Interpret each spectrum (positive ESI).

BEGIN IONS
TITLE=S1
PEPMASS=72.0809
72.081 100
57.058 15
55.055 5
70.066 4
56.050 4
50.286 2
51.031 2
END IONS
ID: The ion is C4H10N+. May be an in-source fragment. Observed at 1180 s. Energy setting: 53.
Peak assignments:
- m/z 55.055 C4H7+
- m/z 56.050 C3H6N+
- m/z 72.081 precursor

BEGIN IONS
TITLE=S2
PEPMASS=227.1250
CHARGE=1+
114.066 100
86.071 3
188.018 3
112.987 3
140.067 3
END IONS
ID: The ion is C8H15N6O2+. A better scan would help confirm this. Observed at 1180 s. Energy setting: 53.
Peak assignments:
- m/z 114.066 C4H8N3O+

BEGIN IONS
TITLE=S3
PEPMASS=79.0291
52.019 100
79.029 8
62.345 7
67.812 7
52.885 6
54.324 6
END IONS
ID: Ion C4H3N2+, likely [M+H]+ of C4H2N2; structure open. A better scan would help confirm this. Observed at 1180 s. Energy setting: 53.
Peak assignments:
- m/z 52.019 C3H2N+
- m/z 79.029 precursor
Ranked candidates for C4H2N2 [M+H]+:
- 30% fumaronitrile, N#CC=CC#N
- 70% other

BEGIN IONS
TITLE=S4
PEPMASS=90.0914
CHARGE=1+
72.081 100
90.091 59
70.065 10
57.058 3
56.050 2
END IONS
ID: Likely Dimethylethanolamine, CN(C)CCO (C4H11NO, [M+H]+). Likely class: Organonitrogen compounds. Observed at 1183 s. Energy setting: 53.
Peak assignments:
- m/z 72.081 C4H10N+
- m/z 90.091 precursor
Ranked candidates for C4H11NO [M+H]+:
- 77% Dimethylethanolamine, CN(C)CCO
- 23% other

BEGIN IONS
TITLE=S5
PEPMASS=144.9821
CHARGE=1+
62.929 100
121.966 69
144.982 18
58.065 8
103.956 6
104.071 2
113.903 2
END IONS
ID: Likely inorganic or metal-containing ion. Observed at 1183 s. Energy setting: 53.

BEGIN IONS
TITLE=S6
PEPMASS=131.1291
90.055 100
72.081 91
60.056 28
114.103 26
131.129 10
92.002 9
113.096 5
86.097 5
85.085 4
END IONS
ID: Likely Agmatine, N=C(N)NCCCCN (C5H14N4, [M+H]+). Observed at 1183 s. Energy setting: 53.
Peak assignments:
- m/z 72.081 C4H10N+ (*CCCCN)
- m/z 114.103 C5H12N3+
- m/z 131.129 precursor
Ranked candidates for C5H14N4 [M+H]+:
- 86% Agmatine, N=C(N)NCCCCN
- 14% other

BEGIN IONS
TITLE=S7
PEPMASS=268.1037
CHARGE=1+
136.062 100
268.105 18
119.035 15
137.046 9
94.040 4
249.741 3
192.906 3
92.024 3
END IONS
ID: Likely Adenosine, Nc1ncnc2c1ncn2C1OC(CO)C(O)C1O (C10H13N5O4, [M+H]+). Likely class: Purine nucleosides. Observed at 1183 s. Energy setting: 53.
Peak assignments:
- m/z 119.035 C5H3N4+
- m/z 136.062 C5H6N5+ protonated adenine
- m/z 137.046 C5H5N4O+
- m/z 268.105 precursor
Ranked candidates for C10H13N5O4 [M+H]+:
- 84% Adenosine, Nc1ncnc2c1ncn2C1OC(CO)C(O)C1O
- 16% other

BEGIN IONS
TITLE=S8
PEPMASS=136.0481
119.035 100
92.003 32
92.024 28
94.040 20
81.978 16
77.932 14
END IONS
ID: Small ions: 94.040 C4H4N3+, 92.024 C4H2N3+. No formula scored well. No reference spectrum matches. The spectrum may be mixed. Observed at 1183 s. Energy setting: 53.

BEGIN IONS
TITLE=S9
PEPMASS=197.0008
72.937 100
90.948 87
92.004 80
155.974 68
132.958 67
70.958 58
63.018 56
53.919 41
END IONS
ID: Likely inorganic or metal-containing ion. Observed at 1184 s. Energy setting: 53.

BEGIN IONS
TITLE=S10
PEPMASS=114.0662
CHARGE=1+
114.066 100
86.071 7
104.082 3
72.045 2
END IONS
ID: Likely Creatinine, CN1CC(=O)NC1=N (C4H7N3O, [M+H]+). Observed at 1186 s. Energy setting: 53.
Peak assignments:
- m/z 72.045 C3H6NO+
- m/z 86.071 C3H8N3+
- m/z 114.066 precursor
Ranked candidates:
- 71% Creatinine, CN1CC(=O)NC1=N as [M+H]+
- 5% Creatine, CN(CC(=O)O)C(=N)N as [M+H-H2O]+
- 24% other

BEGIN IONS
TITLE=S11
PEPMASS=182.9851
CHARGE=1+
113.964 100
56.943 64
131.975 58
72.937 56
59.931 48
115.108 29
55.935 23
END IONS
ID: Likely inorganic or metal-containing ion. Observed at 1186 s. Energy setting: 53.

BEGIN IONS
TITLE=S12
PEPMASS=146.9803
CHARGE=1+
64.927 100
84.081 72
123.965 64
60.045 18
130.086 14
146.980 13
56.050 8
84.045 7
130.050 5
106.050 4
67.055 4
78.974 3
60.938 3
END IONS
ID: Likely inorganic or metal-containing ion. The spectrum may be mixed. Observed at 1186 s. Energy setting: 53.

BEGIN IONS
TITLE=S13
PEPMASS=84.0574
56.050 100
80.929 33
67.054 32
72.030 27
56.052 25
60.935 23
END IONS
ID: Small ions: 67.054 C5H7+, 56.050 C3H6N+. No formula scored well. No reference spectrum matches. The spectrum may be mixed. Observed at 1187 s. Energy setting: 53.

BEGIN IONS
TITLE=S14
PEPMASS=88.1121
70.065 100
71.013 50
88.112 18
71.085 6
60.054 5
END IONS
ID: The ion is C5H14N+. The spectrum may be mixed. Observed at 1187 s. Energy setting: 53.

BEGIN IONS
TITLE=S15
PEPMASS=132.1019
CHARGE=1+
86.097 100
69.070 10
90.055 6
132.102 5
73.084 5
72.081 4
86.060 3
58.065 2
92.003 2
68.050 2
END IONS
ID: [M+H]+ of C6H13NO2; a weak lead is Leucine, CC(C)CC(N)C(=O)O or something close to it. Observed at 1189 s. Energy setting: 53.
Peak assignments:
- m/z 69.070 C5H9+
- m/z 72.081 C4H10N+
- m/z 86.097 C5H12N+
- m/z 90.055 C3H8NO2+
- m/z 132.102 precursor
Ranked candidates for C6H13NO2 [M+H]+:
- 27% Leucine, CC(C)CC(N)C(=O)O
- 9% Isoleucine, CCC(C)C(N)C(=O)O
- 64% other

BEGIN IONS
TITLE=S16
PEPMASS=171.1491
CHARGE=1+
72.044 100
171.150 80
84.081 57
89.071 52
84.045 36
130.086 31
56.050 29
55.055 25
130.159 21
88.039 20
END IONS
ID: Tentatively 3-Cyclohexyl-1,1-dimethylurea, CN(C)C(=O)NC1CCCCC1 (C9H18N2O, [M+H]+). Observed at 1190 s. Energy setting: 53.
Peak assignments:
- m/z 55.055 C4H7+
- m/z 56.050 C3H6N+
- m/z 72.044 C3H6NO+
- m/z 84.045 C4H6NO+
- m/z 84.081 C5H10N+
- m/z 89.071 C3H9N2O+
- m/z 171.150 precursor
Ranked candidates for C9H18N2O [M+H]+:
- 60% 3-Cyclohexyl-1,1-dimethylurea, CN(C)C(=O)NC1CCCCC1
- 10% N,N,4,4,6-pentamethyl-5,6-dihydro-1,3-oxazin-2-amine, CC1CC(C)(C)N=C(N(C)C)O1
- 30% other

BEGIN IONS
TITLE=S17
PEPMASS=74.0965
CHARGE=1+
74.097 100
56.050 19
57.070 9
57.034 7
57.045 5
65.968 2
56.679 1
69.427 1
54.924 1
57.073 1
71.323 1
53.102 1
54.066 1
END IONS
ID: Ion formula probably C4H12N+. Observed at 1192 s. Energy setting: 53.

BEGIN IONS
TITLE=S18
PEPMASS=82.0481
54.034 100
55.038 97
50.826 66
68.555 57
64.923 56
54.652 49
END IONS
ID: The ion is C4H5N2+. What was isolated is the M+1 isotope of that ion. Observed at 1193 s. Energy setting: 53.

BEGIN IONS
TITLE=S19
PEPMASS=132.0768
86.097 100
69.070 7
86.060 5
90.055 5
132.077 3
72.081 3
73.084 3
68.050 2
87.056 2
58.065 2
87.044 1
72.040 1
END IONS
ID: The ion is C4H10N3O2+. Some main peaks are unassigned, so the spectrum may be mixed. The spectrum may be mixed. Observed at 1193 s. Energy setting: 53.

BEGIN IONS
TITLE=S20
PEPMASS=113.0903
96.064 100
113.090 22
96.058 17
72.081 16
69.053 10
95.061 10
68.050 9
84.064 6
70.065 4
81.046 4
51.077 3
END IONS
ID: The ion is C5H10N3+. What was isolated is the M+1 isotope of that ion. Observed at 1193 s. Energy setting: 53.

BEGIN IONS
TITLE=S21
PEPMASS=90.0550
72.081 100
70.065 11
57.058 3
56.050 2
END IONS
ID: The ion is C3H8NO2+. May be an in-source fragment. Some main peaks are unassigned, so the spectrum may be mixed. The spectrum may be mixed. Observed at 1195 s. Energy setting: 53.

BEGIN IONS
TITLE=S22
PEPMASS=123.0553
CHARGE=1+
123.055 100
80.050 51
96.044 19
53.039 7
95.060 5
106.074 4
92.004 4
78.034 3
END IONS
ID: Tentatively Nicotinamide, NC(=O)c1cccnc1 (C6H6N2O, [M+H]+). Likely class: Pyridines and derivatives. Observed at 1196 s. Energy setting: 53.
Peak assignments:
- m/z 53.039 C4H5+
- m/z 78.034 C5H4N+
- m/z 80.050 C5H6N+
- m/z 95.060 C5H7N2+
- m/z 96.044 C5H6NO+
- m/z 123.055 precursor
Ranked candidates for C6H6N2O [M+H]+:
- 63% Nicotinamide, NC(=O)c1cccnc1
- 37% other

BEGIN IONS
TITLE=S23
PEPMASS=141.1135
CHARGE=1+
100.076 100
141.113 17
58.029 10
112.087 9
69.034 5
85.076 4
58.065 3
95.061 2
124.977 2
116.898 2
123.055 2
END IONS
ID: The ion is C6H13N4+. Observed at 1196 s. Energy setting: 53.

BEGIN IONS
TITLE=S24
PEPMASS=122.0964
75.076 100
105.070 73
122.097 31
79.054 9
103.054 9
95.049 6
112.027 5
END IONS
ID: The ion is C8H12N+. The spectrum may be mixed. Observed at 1196 s. Energy setting: 53.

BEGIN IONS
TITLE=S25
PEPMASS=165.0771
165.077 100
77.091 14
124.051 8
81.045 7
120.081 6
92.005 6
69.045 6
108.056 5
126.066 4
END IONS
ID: The ion is C7H9N4O+. Likely class: Imidazopyrimidines. Observed at 1196 s. Energy setting: 53.
Peak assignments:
- m/z 69.045 C3H5N2+
- m/z 81.045 C4H5N2+
- m/z 108.056 C5H6N3+
- m/z 124.051 C5H6N3O+
- m/z 126.066 C5H8N3O+
- m/z 165.077 precursor

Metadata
Instrument: Thermo Q Exactive Orbitrap
Run type: pooled QC
Sample metadata: sample source: Quality Control; treatment group: Quality Control; material: Duodenum; chromatography: HILIC; Merck SeQuant ZIC-HILIC (150 x 2.1 mm, 5 µm)
Study: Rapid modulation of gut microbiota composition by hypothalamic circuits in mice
